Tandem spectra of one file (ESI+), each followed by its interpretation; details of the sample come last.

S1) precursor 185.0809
# intense
153.0549 [C8H9O3+ (CH4O lost)],185.0810 [C9H13O4+ (precursor)]
# moderate
125.0599 [C7H9O2+ (C2H4O2 lost)],125.0792,154.0626 [C8H10O3+•],157.1013
# faint
111.0441,129.0699,139.0757,139.0950,143.0024,143.0858,157.0650,167.0900,170.0576,170.1096,170.9973
-> [M+H]+ of C9H12O4; probably 3,4,5-Trimethoxyphenol, COc1cc(O)cc(OC)c1OC or a near isomer. Elutes at 12.7 min.
Chance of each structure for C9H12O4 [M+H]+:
- 3,4,5-Trimethoxyphenol, COc1cc(O)cc(OC)c1OC, p=0.33
- 2,4,5-trimethoxyphenol, COc1cc(OC)c(OC)cc1O, p=0.15
- 2,3,5-trimethoxyphenol, COc1cc(O)c(OC)c(OC)c1, p=0.04
- 2,4,6-Trimethoxyphenol, COc1cc(OC)c(O)c(OC)c1, p=0.04
- not listed, p=0.44

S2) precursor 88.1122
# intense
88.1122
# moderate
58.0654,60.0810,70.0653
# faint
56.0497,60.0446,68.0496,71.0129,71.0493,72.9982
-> C5H14N+; most likely C5H13N as [M+H]+. No structure assigned. Elutes at 12.6 min.

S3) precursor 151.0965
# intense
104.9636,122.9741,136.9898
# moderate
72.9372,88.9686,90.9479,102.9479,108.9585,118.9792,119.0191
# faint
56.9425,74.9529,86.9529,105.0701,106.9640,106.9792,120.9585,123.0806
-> C6H15O4+; most likely C6H14O4 as [M+H]+. No structure assigned. Much of the strong signal is not assigned to this ion. Elutes at 12.6 min.

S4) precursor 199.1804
# intense
74.0966 [C4H12N+ (C7H11NO lost)],199.1807 [C11H23N2O+ (precursor)]
# moderate
100.0759 [C5H10NO+ (C6H13N lost)]
# faint
69.0701,72.0446,83.0857 [C6H11+ (C5H12N2O lost)],111.0443,113.0212,117.1026,121.1015,139.0757,139.1122 [C9H15O+ (C2H8N2 lost)],143.0566,143.0858,157.1016,171.0807,171.1174
-> Tentatively 3-cyclohexyl-1,1-diethylurea, CCN(CC)C(=O)NC1CCCCC1 or a related isomer (C11H22N2O, [M+H]+). Likely class: Organic carbonic acids and derivatives. Elutes at 12.7 min.
Chance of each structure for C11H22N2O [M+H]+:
- 3-cyclohexyl-1,1-diethylurea, CCN(CC)C(=O)NC1CCCCC1, p=0.27
- not listed, p=0.73

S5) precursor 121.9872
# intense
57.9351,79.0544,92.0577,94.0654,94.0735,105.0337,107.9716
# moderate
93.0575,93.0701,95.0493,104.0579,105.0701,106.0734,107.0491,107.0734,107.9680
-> No confident formula. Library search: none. Elutes at 12.6 min.

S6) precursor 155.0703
# intense
155.0705 [C8H11O3+ (precursor)]
# moderate
55.0545 [C4H7+ (C4H4O3 lost)],83.0493 [C5H7O+ (C3H4O2 lost)],95.0493 [C6H7O+ (C2H4O2 lost)],104.9636,106.9437,108.9594,109.0651 [C7H9O+ (CH2O2 lost)],109.1014,111.0442 [C6H7O2+ (C2H4O lost)],113.0599 [C6H9O2+ (C2H2O lost)],122.9746,127.0756 [C7H11O2+ (CO lost)],137.0600 [C8H9O2+ (H2O lost)]
# faint
90.9478,99.0443 [C5H7O2+ (C3H4O lost)],136.9899,137.0963
-> The ion is C8H11O3+. May be an in-source fragment. Elutes at 12.6 min.

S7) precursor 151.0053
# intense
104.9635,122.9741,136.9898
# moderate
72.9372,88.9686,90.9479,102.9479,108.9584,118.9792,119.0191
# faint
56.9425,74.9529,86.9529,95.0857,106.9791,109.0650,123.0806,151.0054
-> Reads as inorganic or metal-containing ion. Elutes at 12.8 min.

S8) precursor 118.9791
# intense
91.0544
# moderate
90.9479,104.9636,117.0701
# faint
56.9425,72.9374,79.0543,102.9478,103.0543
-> No confident formula. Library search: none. Elutes at 12.7 min.

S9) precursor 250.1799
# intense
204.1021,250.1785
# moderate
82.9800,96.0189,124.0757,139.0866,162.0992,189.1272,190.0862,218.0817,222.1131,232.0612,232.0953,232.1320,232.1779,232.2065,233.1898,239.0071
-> Tentative composition C15H24NO2+. A better scan would help confirm this. Elutes at 12.8 min.

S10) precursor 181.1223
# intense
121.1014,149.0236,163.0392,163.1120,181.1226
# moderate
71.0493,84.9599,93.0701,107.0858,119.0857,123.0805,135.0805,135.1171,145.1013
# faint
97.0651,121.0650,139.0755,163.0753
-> The ion is C11H17O2+. Elutes at 12.5 min.

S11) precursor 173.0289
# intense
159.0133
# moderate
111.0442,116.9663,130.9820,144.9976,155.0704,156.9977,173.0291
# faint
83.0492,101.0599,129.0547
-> No confident formula. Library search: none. Elutes at 12.7 min.

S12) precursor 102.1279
# intense
58.0654 [C3H8N+ (C3H8 lost)],102.1279 [C6H16N+ (precursor)]
# moderate
74.0602,74.0965 [C4H12N+ (C2H4 lost)]
# faint
56.0498,57.0701 [C4H9+ (C2H7N lost)],72.0809 [C4H10N+ (C2H6 lost)],74.0238,84.0445,84.0811,85.0285
-> Tentatively Triethylamine, CCN(CC)CC (C6H15N, [M+H]+). Likely class: Organonitrogen compounds. Elutes at 12.7 min.
Chance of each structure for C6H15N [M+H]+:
- Triethylamine, CCN(CC)CC, p=0.54
- not listed, p=0.46

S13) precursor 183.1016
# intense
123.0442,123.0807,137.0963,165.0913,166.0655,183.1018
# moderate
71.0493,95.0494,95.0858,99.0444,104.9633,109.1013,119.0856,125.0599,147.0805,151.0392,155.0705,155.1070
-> Neutral losses: H2O to 165.0913, CO to 155.1070, CH2O2 to 137.0963, C2H4O2 to 123.0807. By mass alone: 155.1070 C9H15O2+, 155.0705 C8H11O3+, 137.0963 C9H13O+, 125.0599 C7H9O2+, 123.0807 C8H11O+, 123.0442 C7H7O2+, 119.0856 C9H11+, 109.1013 C8H13+, 99.0444 C5H7O2+, 95.0858 C7H11+, 95.0494 C6H7O+, 71.0493 C4H7O+. No confident formula. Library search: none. Elutes at 12.5 min.

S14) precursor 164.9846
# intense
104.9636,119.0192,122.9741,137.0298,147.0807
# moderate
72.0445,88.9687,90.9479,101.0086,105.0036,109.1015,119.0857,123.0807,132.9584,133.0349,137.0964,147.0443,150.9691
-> Reads as iron adduct ion (FeC3H9O4+). A better scan would help confirm this. Elutes at 12.6 min.

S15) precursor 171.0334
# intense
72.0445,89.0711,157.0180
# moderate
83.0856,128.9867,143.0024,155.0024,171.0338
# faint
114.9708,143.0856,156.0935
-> Reads as calcium adduct ion (CaC7H10NNa+). Elutes at 12.6 min.

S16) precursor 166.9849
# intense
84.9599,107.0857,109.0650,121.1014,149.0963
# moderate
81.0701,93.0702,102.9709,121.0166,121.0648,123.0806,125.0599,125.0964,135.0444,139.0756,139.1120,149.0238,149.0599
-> No confident formula. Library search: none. Elutes at 12.5 min.

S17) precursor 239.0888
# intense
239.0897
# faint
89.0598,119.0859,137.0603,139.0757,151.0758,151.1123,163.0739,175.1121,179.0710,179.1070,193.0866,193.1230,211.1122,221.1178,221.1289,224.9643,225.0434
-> The ion is C10H16NaO5+. This ion alone may not settle the call. Elutes at 12.6 min.

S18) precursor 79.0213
# intense
63.9979,79.0213 [C2H7OS+ (precursor)]
# moderate
61.0109 [C2H5S+ (H2O lost)],62.0187
# faint
62.9901
-> C2H6OS, seen as [M+H]+; assigned to Dimethyl sulfoxide, C[S+](C)[O-]. Elutes at 12.7 min.
Chance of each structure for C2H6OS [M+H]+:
- Dimethyl sulfoxide, C[S+](C)[O-], p=0.90
- not listed, p=0.10

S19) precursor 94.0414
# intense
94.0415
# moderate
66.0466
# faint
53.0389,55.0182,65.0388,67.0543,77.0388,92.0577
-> Neutral losses: CO to 66.0466. By mass alone: 77.0388 C6H5+, 65.0388 C5H5+, 53.0389 C4H5+. No confident formula. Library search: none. Elutes at 12.5 min.

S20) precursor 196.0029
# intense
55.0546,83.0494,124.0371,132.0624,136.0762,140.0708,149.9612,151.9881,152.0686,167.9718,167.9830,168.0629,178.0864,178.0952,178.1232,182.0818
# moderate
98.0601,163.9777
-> Reads as iron adduct ion (FeC4H12O5+). A better scan would help confirm this. Elutes at 12.8 min.

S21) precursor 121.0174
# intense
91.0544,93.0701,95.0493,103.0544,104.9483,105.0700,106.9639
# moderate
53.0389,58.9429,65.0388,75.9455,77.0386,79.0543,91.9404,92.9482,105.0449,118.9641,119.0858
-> No confident formula. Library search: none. Elutes at 12.7 min.

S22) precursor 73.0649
# intense
55.0545 [C4H7+ (H2O lost)],73.0649 [C4H9O+ (precursor)]
# faint
53.0389,58.0416
-> C4H9O+; most likely C4H8O as [M+H]+. No structure assigned. Likely class: Organooxygen compounds. Elutes at 12.6 min.
Chance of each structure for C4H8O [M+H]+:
- Butanone, CCC(C)=O, p=0.47
- 2-methylpropanal, CC(C)C=O, p=0.11
- not listed, p=0.42

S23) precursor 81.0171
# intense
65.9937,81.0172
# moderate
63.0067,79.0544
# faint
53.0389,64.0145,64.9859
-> Neutral losses: H2O to 63.0067. No confident formula. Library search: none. Elutes at 12.6 min.

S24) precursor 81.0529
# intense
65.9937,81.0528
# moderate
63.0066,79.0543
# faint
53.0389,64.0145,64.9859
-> Tentative composition C5H6N+. The selected precursor is its M+1 isotope peak. Elutes at 12.6 min.

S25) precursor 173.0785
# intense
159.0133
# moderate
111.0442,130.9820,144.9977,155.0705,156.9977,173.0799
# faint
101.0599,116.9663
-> Tentative composition C6H14NaO4+. This ion alone may not settle the call. Much of the strong signal is not assigned to this ion. Elutes at 12.6 min.

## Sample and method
Instrument: Q Exactive HF
Study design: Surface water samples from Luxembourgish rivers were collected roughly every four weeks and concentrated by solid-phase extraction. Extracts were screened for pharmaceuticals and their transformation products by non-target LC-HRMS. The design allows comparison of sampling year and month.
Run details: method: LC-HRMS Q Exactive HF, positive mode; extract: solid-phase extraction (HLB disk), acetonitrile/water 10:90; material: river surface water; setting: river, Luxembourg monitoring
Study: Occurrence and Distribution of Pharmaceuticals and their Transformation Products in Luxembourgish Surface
